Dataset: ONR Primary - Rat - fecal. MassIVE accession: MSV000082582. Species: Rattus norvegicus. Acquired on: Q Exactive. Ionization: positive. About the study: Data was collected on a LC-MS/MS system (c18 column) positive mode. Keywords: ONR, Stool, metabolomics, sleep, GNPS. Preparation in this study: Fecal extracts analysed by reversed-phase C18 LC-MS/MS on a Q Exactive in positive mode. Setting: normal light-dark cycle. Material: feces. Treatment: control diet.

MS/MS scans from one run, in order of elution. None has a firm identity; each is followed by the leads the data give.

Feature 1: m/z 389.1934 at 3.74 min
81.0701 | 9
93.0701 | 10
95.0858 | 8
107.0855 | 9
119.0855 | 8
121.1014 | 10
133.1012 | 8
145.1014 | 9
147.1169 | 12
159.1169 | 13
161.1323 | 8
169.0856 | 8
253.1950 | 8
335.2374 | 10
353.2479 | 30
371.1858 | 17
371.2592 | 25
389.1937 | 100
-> Ion C20H30NaO6+, likely [M+Na]+ of C20H30O6; structure open. Estimated probability 0.83.
Peaks:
81.0701 C6H9+
93.0701 C7H9+
95.0858 C7H11+
107.0855 C8H11+
119.0855 C9H11+
121.1014 C9H13+
133.1012 C10H13+
145.1014 C11H13+
147.1169 C11H15+
159.1169 C12H15+
161.1323 C12H17+
169.0856 C9H13O3+
253.1950 C19H25+ loss of CH5NaO6
389.1937 C20H30NaO6+ (precursor)

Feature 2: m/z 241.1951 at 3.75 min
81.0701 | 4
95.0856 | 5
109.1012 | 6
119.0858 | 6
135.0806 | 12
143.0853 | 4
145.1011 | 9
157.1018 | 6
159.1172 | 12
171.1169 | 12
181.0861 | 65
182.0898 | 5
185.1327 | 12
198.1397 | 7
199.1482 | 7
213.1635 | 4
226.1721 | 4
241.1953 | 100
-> Ion formula probably C18H25+.

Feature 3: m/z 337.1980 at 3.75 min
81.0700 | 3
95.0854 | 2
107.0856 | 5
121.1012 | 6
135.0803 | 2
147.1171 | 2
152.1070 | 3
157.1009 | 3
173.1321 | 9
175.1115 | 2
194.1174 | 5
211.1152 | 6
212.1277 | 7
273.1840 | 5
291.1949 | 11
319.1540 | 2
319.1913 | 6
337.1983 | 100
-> Fragments with one fitting formula: 173.1321 C13H17+, 157.1009 C12H13+, 152.1070 C9H14NO+, 147.1171 C11H15+, 135.0803 C9H11O+, 121.1012 C9H13+, 107.0856 C8H11+, 95.0854 C7H11+, 81.0700 C6H9+.

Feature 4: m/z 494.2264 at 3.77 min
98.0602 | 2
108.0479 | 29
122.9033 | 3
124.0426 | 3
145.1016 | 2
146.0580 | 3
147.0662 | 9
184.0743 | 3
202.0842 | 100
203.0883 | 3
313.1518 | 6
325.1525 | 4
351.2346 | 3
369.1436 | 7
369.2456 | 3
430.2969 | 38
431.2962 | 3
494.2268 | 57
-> Ion formula probably C25H33N3NaO6+. This ion alone may not settle the call. Estimated probability 0.85.
Peaks:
147.0662 C6H11O4+
202.0842 C10H13NNaO2+
313.1518 C16H22N2NaO3+ loss of C9H11NO3
325.1525 C17H22N2NaO3+ loss of C8H11NO3
494.2268 C25H33N3NaO6+ (precursor)

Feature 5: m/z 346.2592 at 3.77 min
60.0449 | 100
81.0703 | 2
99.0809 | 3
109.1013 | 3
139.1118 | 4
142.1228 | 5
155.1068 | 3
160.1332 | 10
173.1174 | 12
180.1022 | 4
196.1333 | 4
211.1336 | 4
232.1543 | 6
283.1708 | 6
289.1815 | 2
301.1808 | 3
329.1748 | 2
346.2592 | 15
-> Ion formula probably C18H36NO5+. A better scan would help confirm this. Estimated probability 0.71.
Peaks:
60.0449 C2H6NO+
142.1228 C8H16NO+
160.1332 C8H18NO2+ loss of C10H18O3
173.1174 C9H17O3+ loss of C9H19NO2
180.1022 C10H14NO2+ loss of C8H22O3
232.1543 C11H22NO4+ loss of C7H14O
346.2592 C18H36NO5+ (precursor)

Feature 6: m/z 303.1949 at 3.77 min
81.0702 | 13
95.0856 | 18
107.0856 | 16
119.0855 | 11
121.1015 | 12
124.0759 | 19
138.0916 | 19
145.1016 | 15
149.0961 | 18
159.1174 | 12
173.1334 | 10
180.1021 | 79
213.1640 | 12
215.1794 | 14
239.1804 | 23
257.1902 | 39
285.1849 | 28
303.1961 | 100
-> The ion is C19H27O3+. A better scan would help confirm this. Estimated probability 0.95.
Peaks:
81.0702 C6H9+
95.0856 C7H11+
107.0856 C8H11+ loss of C11H16O3
119.0855 C9H11+ loss of C10H16O3
121.1015 C9H13+ loss of C10H14O3
145.1016 C11H13+ loss of C8H14O3
149.0961 C10H13O+ loss of C9H14O2
159.1174 C12H15+ loss of C7H12O3
173.1334 C13H17+ loss of C6H10O3
213.1640 C16H21+ loss of C3H6O3
215.1794 C16H23+ loss of C3H4O3
239.1804 C18H23+ loss of CH2O2 + H2O
257.1902 C18H25O+ loss of CH2O2
285.1849 C19H25O2+ loss of H2O
303.1961 C19H27O3+ (precursor)

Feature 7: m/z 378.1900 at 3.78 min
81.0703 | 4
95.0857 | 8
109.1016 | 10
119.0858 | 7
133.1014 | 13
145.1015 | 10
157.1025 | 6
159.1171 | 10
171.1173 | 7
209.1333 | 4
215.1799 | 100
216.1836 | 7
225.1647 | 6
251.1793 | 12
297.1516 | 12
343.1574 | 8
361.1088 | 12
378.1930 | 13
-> Fragments with one fitting formula: 171.1173 C13H15+, 159.1171 C12H15+, 145.1015 C11H13+, 133.1014 C10H13+, 119.0858 C9H11+, 109.1016 C8H13+, 95.0857 C7H11+. Candidate ion formulas, none certain: C20H28NO6+ 0.14.

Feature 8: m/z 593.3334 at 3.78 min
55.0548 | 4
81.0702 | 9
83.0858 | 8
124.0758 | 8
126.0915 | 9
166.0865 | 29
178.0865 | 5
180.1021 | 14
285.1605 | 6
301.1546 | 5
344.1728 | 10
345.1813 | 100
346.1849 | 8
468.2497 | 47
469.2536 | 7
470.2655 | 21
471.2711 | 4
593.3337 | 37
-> Tentatively Urobilinogen, CCC1=C(C)C(Cc2[nH]c(Cc3[nH]c(CC4NC(=O)C(C)=C4CC)c(C)c3CCC(=O)O)c(CCC(=O)O)c2C)NC1=O (C33H44N4O6, [M+H]+). Class: Tetrapyrroles and derivatives. Estimated probability 0.54.
Peaks:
55.0548 C4H7+
81.0702 C6H9+
83.0858 C6H11+
124.0758 C7H10NO+
126.0915 C7H12NO+
166.0865 C9H12NO2+
178.0865 C10H12NO2+
180.1021 C10H14NO2+
285.1605 C17H21N2O2+
301.1546 C17H21N2O3+
344.1728 C19H24N2O4+•
345.1813 C19H25N2O4+
468.2497 C26H34N3O5+ loss of C7H11NO
470.2655 C26H36N3O5+ loss of C7H9NO
593.3337 C33H45N4O6+ (precursor)
Ranked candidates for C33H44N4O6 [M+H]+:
Urobilinogen, CCC1=C(C)C(Cc2[nH]c(Cc3[nH]c(CC4NC(=O)C(C)=C4CC)c(C)c3CCC(=O)O)c(CCC(=O)O)c2C)NC1=O (0.54)
other (0.46)

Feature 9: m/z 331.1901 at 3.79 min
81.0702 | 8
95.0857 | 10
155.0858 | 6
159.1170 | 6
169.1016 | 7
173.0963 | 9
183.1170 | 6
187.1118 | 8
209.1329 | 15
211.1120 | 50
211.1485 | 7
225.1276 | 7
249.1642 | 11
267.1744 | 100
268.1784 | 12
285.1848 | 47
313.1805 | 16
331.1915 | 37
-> Tentatively 15-Hydroxy-7-oxodehydroabietic acid, CC(C)(O)c1ccc2c(c1)C(=O)CC1C(C)(C(=O)O)CCCC21C or a related isomer (C20H26O4, [M+H]+). Class: Prenol lipids. Estimated probability 0.66.
Peaks:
81.0702 C6H9+
95.0857 C7H11+
155.0858 C12H11+ loss of C8H16O4
159.1170 C12H15+ loss of C8H12O4
169.1016 C13H13+ loss of C7H14O4
173.0963 C12H13O+ loss of C8H14O3
183.1170 C14H15+ loss of C6H12O4
187.1118 C13H15O+ loss of C7H12O3
209.1329 C16H17+ loss of C4H10O4
211.1120 C15H15O+ loss of C5H12O3
211.1485 C16H19+ loss of C4H8O4
225.1276 C16H17O+ loss of C4H10O3
249.1642 C19H21+ loss of CH6O4
267.1744 C19H23O+ loss of CH2O2 + H2O
285.1848 C19H25O2+ loss of CH2O2
313.1805 C20H25O3+ loss of H2O
331.1915 C20H27O4+ (precursor)
Ranked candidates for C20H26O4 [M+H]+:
15-Hydroxy-7-oxodehydroabietic acid, CC(C)(O)c1ccc2c(c1)C(=O)CC1C(C)(C(=O)O)CCCC21C (0.24)
C=C(CO)c1ccc2c(c1)C(O)CC1C(C)(C(=O)O)CCCC21C (0.12)
other (0.64)

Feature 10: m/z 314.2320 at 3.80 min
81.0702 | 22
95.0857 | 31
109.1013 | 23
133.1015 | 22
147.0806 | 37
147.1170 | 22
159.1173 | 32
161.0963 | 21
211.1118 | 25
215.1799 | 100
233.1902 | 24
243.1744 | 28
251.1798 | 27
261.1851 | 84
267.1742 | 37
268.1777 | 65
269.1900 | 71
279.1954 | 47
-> Ion C17H32NO4+, likely [M+NH4]+ of C17H28O4; structure open. Estimated probability 0.87.
Peaks:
81.0702 C6H9+
95.0857 C7H11+
109.1013 C8H13+
133.1015 C10H13+ loss of C7H19NO4
147.0806 C10H11O+ loss of C7H21NO3
147.1170 C11H15+ loss of C6H17NO4
159.1173 C12H15+ loss of C5H17NO4
161.0963 C11H13O+ loss of C6H19NO3
215.1799 C16H23+ loss of CH9NO4
233.1902 C16H25O+ loss of CH7NO3
243.1744 C17H23O+ loss of H9NO3
261.1851 C17H25O2+ loss of 2 H2O + NH3
279.1954 C17H27O3+ loss of H2O + NH3

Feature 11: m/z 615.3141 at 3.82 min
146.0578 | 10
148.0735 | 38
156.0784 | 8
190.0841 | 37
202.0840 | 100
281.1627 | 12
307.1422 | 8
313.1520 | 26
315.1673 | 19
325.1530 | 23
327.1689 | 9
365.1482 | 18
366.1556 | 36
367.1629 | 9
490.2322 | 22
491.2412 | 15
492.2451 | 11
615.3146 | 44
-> Tentatively Urobilinogen, CCC1=C(C)C(Cc2[nH]c(Cc3[nH]c(CC4NC(=O)C(C)=C4CC)c(C)c3CCC(=O)O)c(CCC(=O)O)c2C)NC1=O (C33H44N4O6, [M+Na]+). Class: Tetrapyrroles and derivatives. Estimated probability 0.64.
Peaks:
146.0578 C7H9NNaO+
148.0735 C7H11NNaO+
156.0784 C9H11NNa+
190.0841 C9H13NNaO2+
202.0840 C10H13NNaO2+
281.1627 C16H22N2NaO+
307.1422 C17H20N2NaO2+
325.1530 C17H22N2NaO3+
327.1689 C17H24N2NaO3+
365.1482 C19H22N2NaO4+
366.1556 C19H23N2NaO4+•
490.2322 C26H33N3NaO5+ loss of C7H11NO
491.2412 C28H36NaO6+ loss of C5H8N4
615.3146 C33H44N4NaO6+ (precursor)
Ranked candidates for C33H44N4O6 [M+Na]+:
Urobilinogen, CCC1=C(C)C(Cc2[nH]c(Cc3[nH]c(CC4NC(=O)C(C)=C4CC)c(C)c3CCC(=O)O)c(CCC(=O)O)c2C)NC1=O (0.64)
CCC1=C(C)C(Cc2[nH]c(Cc3[nH]c(CC4NC(=O)C(CC)=C4C)c(C)c3CCC(=O)O)c(CCC(=O)O)c2C)NC1=O (0.04)
other (0.32)

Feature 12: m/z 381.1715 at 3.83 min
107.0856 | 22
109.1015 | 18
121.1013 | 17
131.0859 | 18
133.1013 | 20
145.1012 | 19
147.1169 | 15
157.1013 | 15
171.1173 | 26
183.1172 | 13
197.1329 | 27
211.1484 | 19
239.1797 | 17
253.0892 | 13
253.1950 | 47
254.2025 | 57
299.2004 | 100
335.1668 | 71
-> Precursor loses CH2O2 to 335.1668. Fragments with one fitting formula: 171.1173 C13H15+, 157.1013 C12H13+, 147.1169 C11H15+, 145.1012 C11H13+, 133.1013 C10H13+, 131.0859 C10H11+, 121.1013 C9H13+, 109.1015 C8H13+, 107.0856 C8H11+. Candidate ion formulas, none certain: C20H29O5S+ 0.41.

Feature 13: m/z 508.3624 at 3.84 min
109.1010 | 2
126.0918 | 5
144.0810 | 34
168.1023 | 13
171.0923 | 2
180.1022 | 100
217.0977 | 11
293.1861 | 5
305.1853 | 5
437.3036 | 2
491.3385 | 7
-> Fragments with one fitting formula: 168.1023 C9H14NO2+, 144.0810 C10H10N+, 126.0918 C7H12NO+.

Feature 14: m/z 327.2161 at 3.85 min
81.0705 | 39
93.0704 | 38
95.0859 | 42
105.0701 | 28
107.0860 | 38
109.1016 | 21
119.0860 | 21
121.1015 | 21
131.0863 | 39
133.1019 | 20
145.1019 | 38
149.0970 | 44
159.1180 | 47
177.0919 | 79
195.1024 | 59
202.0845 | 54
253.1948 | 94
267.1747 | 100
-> Ion formula probably C18H31O5+. A better scan would help confirm this. Estimated probability 0.86.
Peaks:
81.0705 C6H9+
93.0704 C7H9+
95.0859 C7H11+
105.0701 C8H9+
107.0860 C8H11+
109.1016 C8H13+
119.0860 C9H11+
121.1015 C9H13+
131.0863 C10H11+ loss of C8H20O5
133.1019 C10H13+ loss of C8H18O5
145.1019 C11H13+ loss of C7H18O5
149.0970 C10H13O+ loss of C8H18O4
159.1180 C12H15+ loss of C6H16O5
177.0919 C11H13O2+ loss of C7H18O3
195.1024 C11H15O3+ loss of C7H16O2

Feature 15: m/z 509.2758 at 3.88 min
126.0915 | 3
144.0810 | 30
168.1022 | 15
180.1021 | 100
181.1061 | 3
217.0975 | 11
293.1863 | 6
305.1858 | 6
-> Fragments with one fitting formula: 144.0810 C10H10N+. Candidate ion formulas, none certain: C28H37N4O5+ 0.32.

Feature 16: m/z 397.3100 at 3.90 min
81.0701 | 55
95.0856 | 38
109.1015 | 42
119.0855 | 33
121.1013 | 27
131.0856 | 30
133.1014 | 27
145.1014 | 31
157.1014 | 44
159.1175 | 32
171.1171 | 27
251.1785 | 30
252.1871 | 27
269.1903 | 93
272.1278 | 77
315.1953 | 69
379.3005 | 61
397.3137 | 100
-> Precursor loses H2O to 379.3005. Fragments with one fitting formula: 171.1171 C13H15+, 159.1175 C12H15+, 157.1014 C12H13+, 145.1014 C11H13+, 133.1014 C10H13+, 131.0856 C10H11+, 121.1013 C9H13+, 119.0855 C9H11+, 109.1015 C8H13+, 95.0856 C7H11+, 81.0701 C6H9+.

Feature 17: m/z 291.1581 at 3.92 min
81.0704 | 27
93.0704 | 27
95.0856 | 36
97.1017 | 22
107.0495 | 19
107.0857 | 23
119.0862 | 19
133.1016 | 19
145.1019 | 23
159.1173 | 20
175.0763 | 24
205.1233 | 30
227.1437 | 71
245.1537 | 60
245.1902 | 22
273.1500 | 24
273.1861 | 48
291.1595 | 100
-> Ion formula probably C17H23O4+. Estimated probability 0.80.
Peaks:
81.0704 C6H9+
93.0704 C7H9+ loss of C10H14O4
95.0856 C7H11+ loss of C10H12O4
97.1017 C7H13+ loss of C10H10O4
107.0495 C7H7O+ loss of C10H16O3
107.0857 C8H11+ loss of C9H12O4
119.0862 C9H11+ loss of C8H12O4
133.1016 C10H13+ loss of C7H10O4
145.1019 C11H13+ loss of C6H10O4
159.1173 C12H15+ loss of C5H8O4
175.0763 C11H11O2+ loss of C6H12O2
205.1233 C13H17O2+ loss of C4H6O2
227.1437 C16H19O+ loss of CH2O2 + H2O
245.1537 C16H21O2+ loss of CH2O2
291.1595 C17H23O4+ (precursor)

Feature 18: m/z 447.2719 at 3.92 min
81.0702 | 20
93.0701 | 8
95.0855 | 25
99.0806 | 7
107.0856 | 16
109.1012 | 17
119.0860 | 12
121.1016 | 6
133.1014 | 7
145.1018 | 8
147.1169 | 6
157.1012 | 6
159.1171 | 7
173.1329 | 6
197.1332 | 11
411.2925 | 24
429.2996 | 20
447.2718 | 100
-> Ion C24H40NaO6+, likely [M+Na]+ of C24H40O6; structure open. Class: Steroids and steroid derivatives. Estimated probability 0.89.
Peaks:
81.0702 C6H9+
93.0701 C7H9+
95.0855 C7H11+
99.0806 C6H11O+
107.0856 C8H11+
109.1012 C8H13+
119.0860 C9H11+
121.1016 C9H13+
133.1014 C10H13+
145.1018 C11H13+
147.1169 C11H15+
157.1012 C12H13+
159.1171 C12H15+
173.1329 C13H17+
197.1332 C15H17+
447.2718 C24H40NaO6+ (precursor)

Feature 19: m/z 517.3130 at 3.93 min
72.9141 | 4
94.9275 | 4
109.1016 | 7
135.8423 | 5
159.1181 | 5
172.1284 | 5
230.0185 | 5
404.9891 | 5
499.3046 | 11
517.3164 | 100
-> Ion formula probably C28H46NaO7+.

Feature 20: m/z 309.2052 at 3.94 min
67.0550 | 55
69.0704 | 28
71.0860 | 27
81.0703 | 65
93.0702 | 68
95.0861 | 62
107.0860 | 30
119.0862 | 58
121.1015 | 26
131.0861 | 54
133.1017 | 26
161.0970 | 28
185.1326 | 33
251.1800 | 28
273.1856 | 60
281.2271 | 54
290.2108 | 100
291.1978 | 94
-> Ion formula probably C18H29O4+. Estimated probability 0.88.
Peaks:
67.0550 C5H7+
69.0704 C5H9+
71.0860 C5H11+
81.0703 C6H9+
93.0702 C7H9+
95.0861 C7H11+
107.0860 C8H11+
119.0862 C9H11+ loss of C9H18O4
121.1015 C9H13+ loss of C9H16O4
131.0861 C10H11+ loss of C8H18O4
133.1017 C10H13+ loss of C8H16O4
161.0970 C11H13O+ loss of C7H16O3
273.1856 C18H25O2+ loss of 2 H2O

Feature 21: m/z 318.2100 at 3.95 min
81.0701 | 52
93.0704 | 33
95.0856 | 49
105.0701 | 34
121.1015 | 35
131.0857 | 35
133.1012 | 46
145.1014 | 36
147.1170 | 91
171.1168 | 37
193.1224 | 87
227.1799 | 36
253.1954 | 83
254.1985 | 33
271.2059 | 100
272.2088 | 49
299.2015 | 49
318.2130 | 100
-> Fragments with one fitting formula: 105.0701 C8H9+, 95.0856 C7H11+, 93.0704 C7H9+, 81.0701 C6H9+.

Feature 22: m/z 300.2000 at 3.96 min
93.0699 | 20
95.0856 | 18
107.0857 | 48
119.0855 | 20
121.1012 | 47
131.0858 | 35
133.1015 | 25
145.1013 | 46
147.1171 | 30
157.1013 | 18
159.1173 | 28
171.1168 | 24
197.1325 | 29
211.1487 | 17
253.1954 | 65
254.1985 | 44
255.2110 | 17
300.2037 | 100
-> Fragments with one fitting formula: 121.1012 C9H13+, 107.0857 C8H11+, 95.0856 C7H11+, 93.0699 C7H9+.

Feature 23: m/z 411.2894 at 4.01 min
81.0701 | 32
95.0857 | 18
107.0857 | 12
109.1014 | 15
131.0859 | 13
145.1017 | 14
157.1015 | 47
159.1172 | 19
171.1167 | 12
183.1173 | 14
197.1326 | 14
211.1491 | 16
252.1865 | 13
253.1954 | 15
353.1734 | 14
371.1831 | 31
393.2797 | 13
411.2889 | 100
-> Ion C27H39O3+, likely [M+H-2H2O]+ of C27H42O5; structure open. Class: Steroids and steroid derivatives. Estimated probability 0.80.
Peaks:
81.0701 C6H9+
95.0857 C7H11+
107.0857 C8H11+
109.1014 C8H13+
131.0859 C10H11+
145.1017 C11H13+
157.1015 C12H13+
159.1172 C12H15+
171.1167 C13H15+
183.1173 C14H15+
197.1326 C15H17+
211.1491 C16H19+
253.1954 C19H25+ loss of C8H14O3
393.2797 C27H37O2+ loss of H2O
411.2889 C27H39O3+ (precursor)

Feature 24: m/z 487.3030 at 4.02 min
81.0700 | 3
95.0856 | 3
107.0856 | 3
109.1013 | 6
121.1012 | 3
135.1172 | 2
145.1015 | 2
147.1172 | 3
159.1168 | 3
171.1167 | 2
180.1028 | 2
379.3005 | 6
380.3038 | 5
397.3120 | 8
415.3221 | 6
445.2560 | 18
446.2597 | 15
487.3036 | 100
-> Ion C27H44NaO6+, likely [M+Na]+ of C27H44O6; structure open. Estimated probability 0.88.
Peaks:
81.0700 C6H9+
95.0856 C7H11+
107.0856 C8H11+
109.1013 C8H13+
121.1012 C9H13+
135.1172 C10H15+
145.1015 C11H13+
147.1172 C11H15+
159.1168 C12H15+
171.1167 C13H15+
445.2560 C24H38NaO6+ loss of C3H6
487.3036 C27H44NaO6+ (precursor)
Ranked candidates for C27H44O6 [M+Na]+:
Ecdysone, CC(C(O)CCC(C)(C)O)C1CCC2(O)C3=CC(=O)C4CC(O)C(O)CC4(C)C3CCC12C (0.15)
CC(C)(O)CCC(O)C(C)(O)C1CCC2C3=CC(=O)C4CC(O)C(O)CC4(C)C3CCC21C (0.11)
Ponasterone A, CC(C)CCC(O)C(C)(O)C1CCC2(O)C3=CC(=O)C4CC(O)C(O)CC4(C)C3CCC12C (0.05)
Alliogenin, CC1CCC2(OC1)OC1CC3C4CC(O)C5(O)CC(O)C(O)CC5(C)C4CCC3(C)C1C2C (0.04)
other (0.65)

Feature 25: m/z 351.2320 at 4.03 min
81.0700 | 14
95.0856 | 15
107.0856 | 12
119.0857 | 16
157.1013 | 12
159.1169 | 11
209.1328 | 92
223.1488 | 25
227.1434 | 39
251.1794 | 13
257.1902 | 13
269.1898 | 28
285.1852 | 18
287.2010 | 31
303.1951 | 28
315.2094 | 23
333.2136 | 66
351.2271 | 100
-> Fragments with one fitting formula: 159.1169 C12H15+, 157.1013 C12H13+, 119.0857 C9H11+, 107.0856 C8H11+, 95.0856 C7H11+, 81.0700 C6H9+.
